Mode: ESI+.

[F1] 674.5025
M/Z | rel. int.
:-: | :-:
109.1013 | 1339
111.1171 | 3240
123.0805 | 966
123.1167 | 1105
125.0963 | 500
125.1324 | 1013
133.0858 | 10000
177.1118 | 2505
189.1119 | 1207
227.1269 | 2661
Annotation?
Small ions: 125.1324 C9H17+, 123.1167 C9H15+, 123.0805 C8H11O+, 111.1171 C8H15+, 109.1013 C8H13+. Observed at 275 s.

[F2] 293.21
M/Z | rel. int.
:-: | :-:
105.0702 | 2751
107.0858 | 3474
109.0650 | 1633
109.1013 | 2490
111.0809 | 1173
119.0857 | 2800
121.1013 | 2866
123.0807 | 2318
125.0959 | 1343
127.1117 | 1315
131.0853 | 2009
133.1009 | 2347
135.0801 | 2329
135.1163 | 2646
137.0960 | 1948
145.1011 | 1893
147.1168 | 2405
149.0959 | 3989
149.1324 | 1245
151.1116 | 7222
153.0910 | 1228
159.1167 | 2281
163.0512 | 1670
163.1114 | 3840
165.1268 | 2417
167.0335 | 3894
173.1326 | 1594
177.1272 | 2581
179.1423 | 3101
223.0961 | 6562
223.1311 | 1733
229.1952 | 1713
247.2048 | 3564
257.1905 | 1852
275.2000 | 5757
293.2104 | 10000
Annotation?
Small ions: 173.1326 C13H17+, 159.1167 C12H15+, 149.1324 C11H17+, 147.1168 C11H15+, 145.1011 C11H13+, 135.1163 C10H15+, 133.1009 C10H13+, 131.0853 C10H11+, 127.1117 C8H15O+, 123.0807 C8H11O+, 121.1013 C9H13+, 119.0857 C9H11+, 111.0809 C7H11O+, 109.1013 C8H13+, 109.0650 C7H9O+, 107.0858 C8H11+, 105.0702 C8H9+. Observed at 283 s.

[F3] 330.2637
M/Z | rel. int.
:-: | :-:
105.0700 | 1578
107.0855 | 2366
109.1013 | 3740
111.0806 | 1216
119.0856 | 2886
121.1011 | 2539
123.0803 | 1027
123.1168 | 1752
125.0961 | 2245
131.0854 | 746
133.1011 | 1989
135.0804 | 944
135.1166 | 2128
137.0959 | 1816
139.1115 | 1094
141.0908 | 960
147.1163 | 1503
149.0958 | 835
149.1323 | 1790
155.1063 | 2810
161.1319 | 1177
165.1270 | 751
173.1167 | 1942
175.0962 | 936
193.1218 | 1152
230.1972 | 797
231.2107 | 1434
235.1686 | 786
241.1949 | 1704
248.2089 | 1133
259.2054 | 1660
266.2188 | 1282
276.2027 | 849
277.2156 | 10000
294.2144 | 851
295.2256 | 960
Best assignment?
Small ions: 125.0961 C8H13O+, 123.1168 C9H15+, 121.1011 C9H13+, 119.0856 C9H11+, 111.0806 C7H11O+, 109.1013 C8H13+, 107.0855 C8H11+, 105.0700 C8H9+. Observed at 277 s.

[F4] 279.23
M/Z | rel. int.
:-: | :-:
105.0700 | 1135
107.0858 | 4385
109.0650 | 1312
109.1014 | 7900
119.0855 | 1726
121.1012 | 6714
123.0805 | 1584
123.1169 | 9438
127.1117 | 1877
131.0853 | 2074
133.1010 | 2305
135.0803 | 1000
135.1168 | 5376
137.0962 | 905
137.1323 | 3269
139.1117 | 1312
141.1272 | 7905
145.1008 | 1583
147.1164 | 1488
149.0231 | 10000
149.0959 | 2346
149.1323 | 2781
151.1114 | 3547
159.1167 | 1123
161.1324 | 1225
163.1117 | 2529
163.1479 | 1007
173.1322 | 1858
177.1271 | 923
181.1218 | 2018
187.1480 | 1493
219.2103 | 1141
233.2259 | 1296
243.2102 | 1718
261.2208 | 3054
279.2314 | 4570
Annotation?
Small ions: 163.1479 C12H19+, 163.1117 C11H15O+, 161.1324 C12H17+, 149.1323 C11H17+, 147.1164 C11H15+, 137.1323 C10H17+, 137.0962 C9H13O+, 135.1168 C10H15+, 133.1010 C10H13+, 127.1117 C8H15O+, 123.1169 C9H15+, 123.0805 C8H11O+, 121.1012 C9H13+, 119.0855 C9H11+, 105.0700 C8H9+. Observed at 291 s.

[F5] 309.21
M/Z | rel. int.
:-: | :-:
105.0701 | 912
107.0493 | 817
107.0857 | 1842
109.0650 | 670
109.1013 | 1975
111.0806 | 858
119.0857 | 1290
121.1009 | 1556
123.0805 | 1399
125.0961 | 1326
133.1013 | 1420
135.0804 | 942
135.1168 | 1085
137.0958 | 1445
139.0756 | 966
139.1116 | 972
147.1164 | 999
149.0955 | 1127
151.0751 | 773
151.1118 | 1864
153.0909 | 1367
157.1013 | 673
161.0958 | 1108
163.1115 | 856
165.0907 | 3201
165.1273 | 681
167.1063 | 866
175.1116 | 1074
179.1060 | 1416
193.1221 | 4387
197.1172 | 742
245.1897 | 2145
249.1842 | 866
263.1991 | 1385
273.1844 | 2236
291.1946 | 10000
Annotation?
Small ions: 147.1164 C11H15+, 135.1168 C10H15+, 133.1013 C10H13+, 121.1009 C9H13+, 119.0857 C9H11+, 109.1013 C8H13+, 109.0650 C7H9O+, 107.0857 C8H11+, 107.0493 C7H7O+, 105.0701 C8H9+. Observed at 275 s.

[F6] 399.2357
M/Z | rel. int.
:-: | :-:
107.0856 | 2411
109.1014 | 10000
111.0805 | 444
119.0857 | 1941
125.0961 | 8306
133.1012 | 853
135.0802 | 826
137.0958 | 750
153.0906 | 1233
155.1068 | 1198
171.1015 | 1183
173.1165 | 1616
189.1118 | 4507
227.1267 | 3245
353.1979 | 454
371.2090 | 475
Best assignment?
Small ions: 155.1068 C9H15O2+, 133.1012 C10H13+, 125.0961 C8H13O+, 119.0857 C9H11+, 109.1014 C8H13+, 107.0856 C8H11+. Observed at 282 s.

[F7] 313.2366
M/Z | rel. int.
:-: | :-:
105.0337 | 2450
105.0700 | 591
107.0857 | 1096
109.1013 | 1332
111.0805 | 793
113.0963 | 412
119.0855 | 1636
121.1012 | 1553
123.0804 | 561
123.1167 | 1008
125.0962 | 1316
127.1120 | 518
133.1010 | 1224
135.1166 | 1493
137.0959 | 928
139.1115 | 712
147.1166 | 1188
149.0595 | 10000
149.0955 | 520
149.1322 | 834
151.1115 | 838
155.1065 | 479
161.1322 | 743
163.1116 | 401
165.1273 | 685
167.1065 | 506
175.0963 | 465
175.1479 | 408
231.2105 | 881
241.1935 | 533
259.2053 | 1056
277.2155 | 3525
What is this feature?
Small ions: 149.1322 C11H17+, 135.1166 C10H15+, 127.1120 C8H15O+, 125.0962 C8H13O+, 123.1167 C9H15+, 123.0804 C8H11O+, 121.1012 C9H13+, 111.0805 C7H11O+, 109.1013 C8H13+, 107.0857 C8H11+, 105.0700 C8H9+. Observed at 276 s.

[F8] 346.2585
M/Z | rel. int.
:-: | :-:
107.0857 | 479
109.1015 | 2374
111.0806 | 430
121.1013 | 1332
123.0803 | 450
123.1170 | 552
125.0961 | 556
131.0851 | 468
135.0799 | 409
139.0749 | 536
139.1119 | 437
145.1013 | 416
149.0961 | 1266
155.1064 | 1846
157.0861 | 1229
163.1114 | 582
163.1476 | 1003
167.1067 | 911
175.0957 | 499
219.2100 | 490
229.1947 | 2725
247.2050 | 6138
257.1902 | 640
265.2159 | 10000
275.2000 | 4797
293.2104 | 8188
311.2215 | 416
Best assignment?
Small ions: 157.0861 C8H13O3+, 125.0961 C8H13O+, 123.1170 C9H15+, 121.1013 C9H13+, 109.1015 C8H13+. Observed at 278 s.

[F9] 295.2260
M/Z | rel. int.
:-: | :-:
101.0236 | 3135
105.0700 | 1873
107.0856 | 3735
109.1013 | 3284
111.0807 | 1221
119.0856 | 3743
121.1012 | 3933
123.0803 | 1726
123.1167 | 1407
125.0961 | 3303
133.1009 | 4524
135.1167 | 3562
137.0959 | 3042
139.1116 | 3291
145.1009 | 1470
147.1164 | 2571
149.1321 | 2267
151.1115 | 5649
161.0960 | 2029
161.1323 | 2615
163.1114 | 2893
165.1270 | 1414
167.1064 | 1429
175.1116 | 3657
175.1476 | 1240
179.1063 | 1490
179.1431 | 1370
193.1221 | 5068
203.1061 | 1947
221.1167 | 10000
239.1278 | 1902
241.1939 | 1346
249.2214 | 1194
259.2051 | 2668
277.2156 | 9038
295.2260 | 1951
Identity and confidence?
Small ions: 161.1323 C12H17+, 149.1321 C11H17+, 147.1164 C11H15+, 135.1167 C10H15+, 133.1009 C10H13+, 125.0961 C8H13O+, 123.1167 C9H15+, 121.1012 C9H13+, 119.0856 C9H11+, 111.0807 C7H11O+, 109.1013 C8H13+, 107.0856 C8H11+, 105.0700 C8H9+, 101.0236 C4H5O3+. Observed at 277 s.

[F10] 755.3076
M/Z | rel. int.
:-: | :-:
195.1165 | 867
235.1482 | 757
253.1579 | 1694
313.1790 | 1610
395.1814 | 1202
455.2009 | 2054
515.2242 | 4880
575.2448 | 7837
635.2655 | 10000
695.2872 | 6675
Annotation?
No confident match or formula. Observed at 276 s.

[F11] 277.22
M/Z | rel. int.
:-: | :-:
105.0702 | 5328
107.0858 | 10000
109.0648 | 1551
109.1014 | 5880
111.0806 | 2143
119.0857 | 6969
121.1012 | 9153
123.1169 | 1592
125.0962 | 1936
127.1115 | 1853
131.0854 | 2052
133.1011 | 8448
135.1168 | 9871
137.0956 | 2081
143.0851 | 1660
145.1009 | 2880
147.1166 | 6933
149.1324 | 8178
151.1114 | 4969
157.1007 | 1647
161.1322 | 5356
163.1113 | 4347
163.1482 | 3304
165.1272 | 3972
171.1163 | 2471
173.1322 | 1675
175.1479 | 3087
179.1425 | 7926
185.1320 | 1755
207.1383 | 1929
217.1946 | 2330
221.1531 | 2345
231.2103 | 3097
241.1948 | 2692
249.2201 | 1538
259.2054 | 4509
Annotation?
No confident match or formula. Observed at 288 s.

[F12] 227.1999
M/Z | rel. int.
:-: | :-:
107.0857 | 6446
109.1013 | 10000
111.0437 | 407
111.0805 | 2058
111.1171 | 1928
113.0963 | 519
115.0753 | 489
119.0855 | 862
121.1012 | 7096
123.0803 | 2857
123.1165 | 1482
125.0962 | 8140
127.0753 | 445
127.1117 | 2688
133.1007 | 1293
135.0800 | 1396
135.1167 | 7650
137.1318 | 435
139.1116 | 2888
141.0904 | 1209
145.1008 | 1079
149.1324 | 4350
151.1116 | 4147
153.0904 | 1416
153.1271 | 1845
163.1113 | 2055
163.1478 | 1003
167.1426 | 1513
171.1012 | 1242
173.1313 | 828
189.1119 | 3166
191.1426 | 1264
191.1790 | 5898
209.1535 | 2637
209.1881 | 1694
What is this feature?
Small ions: 125.0962 C8H13O+, 123.1165 C9H15+, 113.0963 C7H13O+, 111.1171 C8H15+, 111.0805 C7H11O+, 109.1013 C8H13+. Observed at 284 s.

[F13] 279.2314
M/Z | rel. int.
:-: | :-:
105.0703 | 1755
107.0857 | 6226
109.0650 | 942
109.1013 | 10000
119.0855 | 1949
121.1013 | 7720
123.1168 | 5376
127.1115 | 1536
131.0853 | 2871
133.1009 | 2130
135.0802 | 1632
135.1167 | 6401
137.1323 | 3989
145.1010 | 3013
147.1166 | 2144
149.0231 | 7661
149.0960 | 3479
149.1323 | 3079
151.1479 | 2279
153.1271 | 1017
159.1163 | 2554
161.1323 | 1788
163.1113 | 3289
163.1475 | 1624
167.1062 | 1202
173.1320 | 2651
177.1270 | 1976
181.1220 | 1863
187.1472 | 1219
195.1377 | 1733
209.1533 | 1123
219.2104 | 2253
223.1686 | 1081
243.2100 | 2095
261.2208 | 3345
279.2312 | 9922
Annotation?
Small ions: 163.1475 C12H19+, 161.1323 C12H17+, 151.1479 C11H19+, 149.1323 C11H17+, 149.0960 C10H13O+, 147.1166 C11H15+, 137.1323 C10H17+, 135.1167 C10H15+, 133.1009 C10H13+, 123.1168 C9H15+, 121.1013 C9H13+, 119.0855 C9H11+, 109.1013 C8H13+, 109.0650 C7H9O+, 107.0857 C8H11+, 105.0703 C8H9+. Observed at 279 s.

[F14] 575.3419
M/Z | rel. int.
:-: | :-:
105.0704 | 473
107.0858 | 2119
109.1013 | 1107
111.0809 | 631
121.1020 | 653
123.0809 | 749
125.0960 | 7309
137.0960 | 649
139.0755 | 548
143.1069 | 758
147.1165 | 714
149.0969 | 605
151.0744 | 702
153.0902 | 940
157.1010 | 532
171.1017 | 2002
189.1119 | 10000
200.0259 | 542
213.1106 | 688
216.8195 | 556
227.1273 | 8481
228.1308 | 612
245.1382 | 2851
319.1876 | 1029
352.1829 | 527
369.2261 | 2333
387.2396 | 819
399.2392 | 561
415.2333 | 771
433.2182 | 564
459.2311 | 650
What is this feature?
Small ions: 171.1017 C9H15O3+, 157.1010 C12H13+, 149.0969 C10H13O+, 147.1165 C11H15+, 143.1069 C8H15O2+, 123.0809 C8H11O+, 121.1020 C9H13+, 111.0809 C7H11O+, 109.1013 C8H13+, 107.0858 C8H11+. Observed at 287 s.

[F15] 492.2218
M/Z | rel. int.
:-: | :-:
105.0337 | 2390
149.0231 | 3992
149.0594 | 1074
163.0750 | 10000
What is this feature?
No confident match or formula. Observed at 279 s.

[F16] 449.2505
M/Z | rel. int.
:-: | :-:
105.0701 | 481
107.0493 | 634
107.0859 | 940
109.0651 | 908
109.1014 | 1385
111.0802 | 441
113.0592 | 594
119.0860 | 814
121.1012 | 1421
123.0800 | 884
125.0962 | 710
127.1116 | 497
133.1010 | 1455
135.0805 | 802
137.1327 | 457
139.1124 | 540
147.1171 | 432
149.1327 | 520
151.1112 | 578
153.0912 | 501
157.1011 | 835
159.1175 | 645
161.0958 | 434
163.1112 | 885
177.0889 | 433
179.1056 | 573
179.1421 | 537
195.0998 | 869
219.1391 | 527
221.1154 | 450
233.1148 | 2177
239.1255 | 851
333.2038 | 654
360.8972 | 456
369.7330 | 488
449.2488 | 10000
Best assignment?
Small ions: 159.1175 C12H15+, 157.1011 C12H13+, 149.1327 C11H17+, 147.1171 C11H15+, 139.1124 C9H15O+, 137.1327 C10H17+, 135.0805 C9H11O+, 133.1010 C10H13+, 125.0962 C8H13O+, 121.1012 C9H13+, 119.0860 C9H11+, 109.1014 C8H13+, 109.0651 C7H9O+, 107.0859 C8H11+, 107.0493 C7H7O+, 105.0701 C8H9+. Observed at 279 s.

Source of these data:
Listed for the study as a whole: Homo sapiens, Felis catus
Mass spectrometer: qExactive
Study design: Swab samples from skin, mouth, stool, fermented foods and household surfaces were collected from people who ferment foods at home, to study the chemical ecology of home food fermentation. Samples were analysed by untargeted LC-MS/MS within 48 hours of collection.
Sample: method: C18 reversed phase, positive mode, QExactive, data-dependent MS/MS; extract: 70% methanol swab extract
Dataset: Fermentation Festival Samples GNPS
